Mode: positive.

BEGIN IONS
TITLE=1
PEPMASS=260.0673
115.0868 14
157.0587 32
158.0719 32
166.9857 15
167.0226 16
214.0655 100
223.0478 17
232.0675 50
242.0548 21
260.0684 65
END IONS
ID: Best ion formula, uncertain: C12H10N3O4+. RT = 192 s

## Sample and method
Organism: Mus musculus
MS platform: Bruker impact HD (Q-TOF)
Material: maternal liver
Time: embryonic day 17.5
Project: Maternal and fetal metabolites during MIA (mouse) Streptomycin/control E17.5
